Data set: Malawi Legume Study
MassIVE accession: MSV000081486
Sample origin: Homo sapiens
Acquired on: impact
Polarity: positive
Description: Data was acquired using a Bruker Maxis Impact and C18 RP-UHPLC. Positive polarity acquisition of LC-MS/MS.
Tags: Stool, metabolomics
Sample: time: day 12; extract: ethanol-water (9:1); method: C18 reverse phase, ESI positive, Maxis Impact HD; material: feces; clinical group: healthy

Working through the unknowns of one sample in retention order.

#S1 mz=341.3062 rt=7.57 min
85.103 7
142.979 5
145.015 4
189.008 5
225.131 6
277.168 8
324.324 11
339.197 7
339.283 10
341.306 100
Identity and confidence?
Ion formula probably C21H41O3+. This scan alone may not settle the call.

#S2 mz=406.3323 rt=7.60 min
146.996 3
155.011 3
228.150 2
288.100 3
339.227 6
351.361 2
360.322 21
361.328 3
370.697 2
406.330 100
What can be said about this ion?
Ion formula probably C25H44NO3+.

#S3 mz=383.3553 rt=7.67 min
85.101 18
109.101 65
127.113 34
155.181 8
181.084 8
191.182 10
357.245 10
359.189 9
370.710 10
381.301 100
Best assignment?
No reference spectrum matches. No confident formula. Fragments with one fitting formula: 109.101 C8H13+, 85.101 C6H13+.

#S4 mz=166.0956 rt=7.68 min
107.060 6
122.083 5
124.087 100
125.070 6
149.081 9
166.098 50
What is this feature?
Ion C8H12N3O+, likely [M+H]+ of C8H11N3O; structure open. Estimated probability 0.87.
Peaks: 166.098: C8H12N3O+ precursor; 125.070: C6H9N2O+; 124.087: C6H10N3+; 107.060: C6H7N2+
Candidates for C8H11N3O [M+H]+, with the chance of each: CC(=O)Nc1ccc(C)c(N)n1 (in silico), p=0.08; CC(=O)Nc1cc(C)cc(N)n1 (in silico), p=0.04; CC(=O)Nc1nc(N)ccc1C (in silico), p=0.03; something else, p=0.85

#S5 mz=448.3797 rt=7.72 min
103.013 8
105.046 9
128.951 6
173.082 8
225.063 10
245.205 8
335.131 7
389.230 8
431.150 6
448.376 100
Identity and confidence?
Ion formula probably C28H50NO3+. This scan alone may not settle the call.

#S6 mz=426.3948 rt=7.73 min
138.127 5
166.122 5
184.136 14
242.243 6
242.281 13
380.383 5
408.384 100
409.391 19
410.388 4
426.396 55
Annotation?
Ion formula C26H52NO3+; adduct and structure open. This scan alone may not settle the call. Estimated probability 0.96.
Peaks: 426.396: C26H52NO3+ precursor; 408.384: C26H50NO2+; 166.122: C10H16NO+; 138.127: C9H16N+

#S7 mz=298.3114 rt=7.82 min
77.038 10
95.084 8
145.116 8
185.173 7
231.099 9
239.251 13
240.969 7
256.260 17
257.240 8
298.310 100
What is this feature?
Ion formula probably C19H40NO+. This scan alone may not settle the call.

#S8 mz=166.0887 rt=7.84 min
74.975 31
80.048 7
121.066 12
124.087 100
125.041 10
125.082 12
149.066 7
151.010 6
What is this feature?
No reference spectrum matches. No confident formula. Mass differences fit CH3NO to 121.066.

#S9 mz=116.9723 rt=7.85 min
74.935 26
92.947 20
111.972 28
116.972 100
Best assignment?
Reads as inorganic or metal-containing ion. This scan alone may not settle the call. Estimated probability 0.73.

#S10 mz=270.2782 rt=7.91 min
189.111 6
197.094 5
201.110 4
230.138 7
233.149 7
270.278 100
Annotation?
Ion formula C17H36NO+; adduct and structure open. This scan alone may not settle the call.

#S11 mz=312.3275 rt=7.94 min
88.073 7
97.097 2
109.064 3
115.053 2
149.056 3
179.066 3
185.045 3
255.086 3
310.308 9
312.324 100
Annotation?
Ion formula probably C20H42NO+. This scan alone may not settle the call.

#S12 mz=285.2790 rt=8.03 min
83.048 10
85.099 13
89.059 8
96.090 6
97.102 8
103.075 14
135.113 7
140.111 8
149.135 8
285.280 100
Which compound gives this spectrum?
Ion formula C18H37O2+; adduct and structure open.

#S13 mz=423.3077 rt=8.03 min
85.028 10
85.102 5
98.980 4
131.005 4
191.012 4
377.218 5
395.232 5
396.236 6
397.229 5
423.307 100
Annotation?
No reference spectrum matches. No confident formula. Fragments with one fitting formula: 85.102 C6H13+, 85.028 C4H5O2+.

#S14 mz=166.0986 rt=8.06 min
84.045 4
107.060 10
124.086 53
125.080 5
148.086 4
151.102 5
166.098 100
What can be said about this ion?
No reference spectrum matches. No confident formula. Fragments with one fitting formula: 148.086 C8H10N3+, 107.060 C6H7N2+.

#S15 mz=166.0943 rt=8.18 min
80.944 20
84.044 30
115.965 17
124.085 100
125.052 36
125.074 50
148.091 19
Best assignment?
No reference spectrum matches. No confident formula. Mass differences fit C2H2O to 124.085. Fragments with one fitting formula: 84.044 C4H6NO+. Possible markers: 84.044 (glutamate or glutamine fragment).

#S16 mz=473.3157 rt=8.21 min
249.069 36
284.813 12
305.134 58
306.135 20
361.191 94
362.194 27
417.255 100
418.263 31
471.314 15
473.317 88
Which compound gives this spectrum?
Ion C29H46O3P+, likely [M+H]+ of C29H45O3P; structure open. Likely class: Benzene and substituted derivatives. Estimated probability 0.90.
Peaks: 473.317: C29H46O3P+ precursor; 418.263: C25H39O3P+•; 417.255: C25H38O3P+; 361.191: C21H30O3P+
Candidates for C29H45O3P [M+H]+, with the chance of each: CC(C)(C)c1ccc(OP(C)(=O)Oc2ccc(C(C)(C)C)cc2C(C)(C)C)c(C(C)(C)C)c1, p=0.25; bis(2,4-ditert-butylphenyl) methyl phosphite, COP(Oc1ccc(C(C)(C)C)cc1C(C)(C)C)Oc1ccc(C(C)(C)C)cc1C(C)(C)C, p=0.14; Cc1cc(C(C)(C)C)c(OP(O)Oc2ccc(C(C)(C)C)cc2C(C)(C)C)c(C(C)(C)C)c1, p=0.11; something else, p=0.50

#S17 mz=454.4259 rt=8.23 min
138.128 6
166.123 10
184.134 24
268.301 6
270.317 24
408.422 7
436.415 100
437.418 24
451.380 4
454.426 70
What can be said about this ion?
Ion formula C28H56NO3+; adduct and structure open. This scan alone may not settle the call. Estimated probability 0.95.
Peaks: 454.426: C28H56NO3+ precursor; 436.415: C28H54NO2+; 268.301: C18H38N+; 166.123: C10H16NO+; 138.128: C9H16N+

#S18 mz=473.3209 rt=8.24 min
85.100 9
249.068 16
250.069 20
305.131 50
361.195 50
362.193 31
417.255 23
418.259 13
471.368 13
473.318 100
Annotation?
Ion formula C29H46O3P+; adduct and structure open. This scan alone may not settle the call.

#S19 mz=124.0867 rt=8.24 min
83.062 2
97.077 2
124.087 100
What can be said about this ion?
Ion formula C6H10N3+; adduct and structure open. This scan alone may not settle the call. Estimated probability 0.97.
Peaks: 124.087: C6H10N3+ precursor; 97.077: C5H9N2+

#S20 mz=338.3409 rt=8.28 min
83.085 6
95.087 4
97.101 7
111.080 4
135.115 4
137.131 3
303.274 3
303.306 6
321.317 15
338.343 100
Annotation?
Ion formula probably C22H44NO+.

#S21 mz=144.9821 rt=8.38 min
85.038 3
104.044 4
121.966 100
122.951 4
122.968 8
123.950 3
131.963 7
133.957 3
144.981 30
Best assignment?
Reads as inorganic or metal-containing ion. Estimated probability 0.80.

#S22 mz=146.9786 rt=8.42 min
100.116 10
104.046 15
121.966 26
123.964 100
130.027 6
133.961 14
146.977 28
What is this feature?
Reads as inorganic or metal-containing ion. Estimated probability 0.80.

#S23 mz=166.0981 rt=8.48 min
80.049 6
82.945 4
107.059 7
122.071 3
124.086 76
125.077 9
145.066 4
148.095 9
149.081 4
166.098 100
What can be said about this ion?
Ion formula probably C8H12N3O+. Likely class: Organonitrogen compounds. Estimated probability 0.68.
Peaks: 166.098: C8H12N3O+ precursor; 124.086: C6H10N3+; 80.049: C5H6N+

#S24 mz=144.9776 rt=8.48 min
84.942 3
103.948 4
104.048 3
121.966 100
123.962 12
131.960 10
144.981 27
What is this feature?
Reads as inorganic or metal-containing ion. Estimated probability 0.80.

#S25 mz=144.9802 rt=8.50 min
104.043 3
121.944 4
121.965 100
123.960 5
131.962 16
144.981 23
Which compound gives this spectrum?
Reads as inorganic or metal-containing ion. Estimated probability 0.80.

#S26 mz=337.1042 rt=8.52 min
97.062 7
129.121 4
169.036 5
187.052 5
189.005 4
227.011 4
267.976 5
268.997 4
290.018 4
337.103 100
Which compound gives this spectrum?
Ion formula probably C18H18NaO5+. This scan alone may not settle the call.

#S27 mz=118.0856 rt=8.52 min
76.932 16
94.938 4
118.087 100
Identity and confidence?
Ion formula probably C5H12NO2+. This scan alone may not settle the call.

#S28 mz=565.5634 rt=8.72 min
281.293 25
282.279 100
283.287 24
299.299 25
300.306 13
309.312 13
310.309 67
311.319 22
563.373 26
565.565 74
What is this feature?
[M+H]+ of C36H72N2O2; a weak lead is N-[2-(hexadecanoylamino)ethyl]octadecanamide, CCCCCCCCCCCCCCCCCC(=O)NCCNC(=O)CCCCCCCCCCCCCCC or something close to it. This scan alone may not settle the call. Estimated probability 0.67.
Peaks: 565.565: C36H73N2O2+ precursor; 310.309: C20H40NO+; 282.279: C18H36NO+
Candidates for C36H72N2O2 [M+H]+, with the chance of each: N-[2-(hexadecanoylamino)ethyl]octadecanamide, CCCCCCCCCCCCCCCCCC(=O)NCCNC(=O)CCCCCCCCCCCCCCC, p=0.67; something else, p=0.33

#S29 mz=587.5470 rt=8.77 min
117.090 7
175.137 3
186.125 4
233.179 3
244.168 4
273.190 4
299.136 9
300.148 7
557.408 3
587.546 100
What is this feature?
Ion formula probably C36H72N2NaO2+. Another ion of the same compound would help confirm this.

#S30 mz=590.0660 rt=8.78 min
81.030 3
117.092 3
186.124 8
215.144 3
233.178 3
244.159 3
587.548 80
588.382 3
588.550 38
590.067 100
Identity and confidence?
Reads as inorganic or metal-containing ion. This scan alone may not settle the call. Estimated probability 0.78.
